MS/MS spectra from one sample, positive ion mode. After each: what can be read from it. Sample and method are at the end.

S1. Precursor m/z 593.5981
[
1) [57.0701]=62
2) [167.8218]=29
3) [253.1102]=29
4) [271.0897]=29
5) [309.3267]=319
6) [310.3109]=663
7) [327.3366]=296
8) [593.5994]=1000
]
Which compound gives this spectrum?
Tentatively CCCCCCCCCCCCCCCCCC(=O)NCCNC(=O)CCCCCCCCCCCCCCCCC or a related isomer (C38H76N2O2, [M+H]+). Class: Fatty Acyls. Retention 21.4 min.
Ranked candidates for C38H76N2O2 [M+H]+: CCCCCCCCCCCCCCCCCC(=O)NCCNC(=O)CCCCCCCCCCCCCCCCC 64% | something else 36%
Assigned peaks: 57.0701 C4H9+ | 309.3267 C20H41N2+ | 310.3109 C20H40NO+ | 327.3366 C20H43N2O+ | 593.5994 C38H77N2O2+ (precursor)

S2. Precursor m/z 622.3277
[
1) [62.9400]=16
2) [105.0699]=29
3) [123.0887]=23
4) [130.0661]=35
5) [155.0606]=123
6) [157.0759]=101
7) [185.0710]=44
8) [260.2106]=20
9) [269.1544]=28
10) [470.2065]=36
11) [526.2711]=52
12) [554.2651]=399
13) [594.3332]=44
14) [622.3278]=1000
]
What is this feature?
Tentatively C=CC(C)(C)c1[nH]c2ccccc2c1C=C1NC(=O)C2(CC(C)C=CC2CCc2c(O)cc(CC=C(C)C)c(O)c2C=O)NC1=O or a related isomer (C38H43N3O5, [M+H]+). Retention 18.4 min.
Ranked candidates for C38H43N3O5 [M+H]+: eurotinoid B, C=CC(C)(C)c1[nH]c2ccccc2c1C=C1NC(=O)C2(CC(CCc3c(O)cc(CC=C(C)C)c(O)c3C=O)C=CC2C)NC1=O 26% | C=CC(C)(C)c1[nH]c2ccccc2c1C=C1NC(=O)C2(CC(C)C=CC2CCc2c(O)cc(CC=C(C)C)c(O)c2C=O)NC1=O 24% | something else 50%
Assigned peaks: 105.0699 C8H9+ | 130.0661 C9H8N+ | 155.0606 C10H7N2+ | 157.0759 C10H9N2+ | 185.0710 C11H9N2O+ | 269.1544 C18H21O2+ | 526.2711 C32H36N3O4+ (loss of C6H8O) | 554.2651 C33H36N3O5+ (loss of C5H8) | 594.3332 C37H44N3O4+ (loss of CO) | 622.3278 C38H44N3O5+ (precursor)

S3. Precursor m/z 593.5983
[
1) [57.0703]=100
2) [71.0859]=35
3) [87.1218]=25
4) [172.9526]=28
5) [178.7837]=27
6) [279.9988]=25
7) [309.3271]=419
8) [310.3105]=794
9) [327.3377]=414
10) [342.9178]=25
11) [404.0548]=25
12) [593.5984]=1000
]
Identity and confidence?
Tentatively CCCCCCCCCCCCCCCCCC(=O)NCCNC(=O)CCCCCCCCCCCCCCCCC or a related isomer (C38H76N2O2, [M+H]+). Retention 22.0 min.
Ranked candidates for C38H76N2O2 [M+H]+: CCCCCCCCCCCCCCCCCC(=O)NCCNC(=O)CCCCCCCCCCCCCCCCC 64% | something else 36%
Assigned peaks: 57.0703 C4H9+ | 71.0859 C5H11+ | 309.3271 C20H41N2+ | 310.3105 C20H40NO+ | 327.3377 C20H43N2O+ | 593.5984 C38H77N2O2+ (precursor)

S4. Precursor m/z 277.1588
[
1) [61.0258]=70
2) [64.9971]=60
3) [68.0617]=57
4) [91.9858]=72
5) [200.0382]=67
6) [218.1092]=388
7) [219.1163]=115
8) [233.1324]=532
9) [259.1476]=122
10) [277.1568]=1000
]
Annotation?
Tentative formulas, best first: C20H21O+ 0.92. Assuming C20H21O+: peaks explained: 259.1476 C20H19+, 233.1324 C18H17+, 219.1163 C17H15+. Precursor loses H2O to 259.1476. Retention 18.2 min.

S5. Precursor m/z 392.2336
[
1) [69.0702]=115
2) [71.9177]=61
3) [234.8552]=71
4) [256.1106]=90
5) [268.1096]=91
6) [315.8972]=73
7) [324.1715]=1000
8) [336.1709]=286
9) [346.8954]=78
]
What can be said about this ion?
Tentative formulas, best first: C24H30N3O2+ 0.60. If right, neutral C24H29N3O2, [M+H]+. Assuming C24H30N3O2+: fragment formulas: 336.1709 C20H22N3O2+, 324.1715 C19H22N3O2+, 69.0702 C5H9+. Precursor loses C4H8 to 336.1709, C5H8 to 324.1715. Retention 17.5 min.

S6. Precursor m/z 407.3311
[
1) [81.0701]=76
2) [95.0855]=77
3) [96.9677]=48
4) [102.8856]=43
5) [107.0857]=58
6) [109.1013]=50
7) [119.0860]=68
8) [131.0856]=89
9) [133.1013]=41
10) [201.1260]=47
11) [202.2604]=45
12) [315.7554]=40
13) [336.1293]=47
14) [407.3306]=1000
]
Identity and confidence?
Tentative composition C29H43O+. A better scan would help confirm this. Retention 16.7 min.
Assigned peaks: 81.0701 C6H9+ | 95.0855 C7H11+ | 107.0857 C8H11+ | 109.1013 C8H13+ | 119.0860 C9H11+ | 131.0856 C10H11+ | 133.1013 C10H13+ | 407.3306 C29H43O+ (precursor)

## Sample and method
Sample origin: Camellia sinensis
Instrument: Thermo Q-Exactive Focus
This injection: material: dark tea leaves; factory: Hunan Baishaxi Tea Factory Co. Ltd; treatment: Fuzhuan brick tea; time: 2 years storage
Data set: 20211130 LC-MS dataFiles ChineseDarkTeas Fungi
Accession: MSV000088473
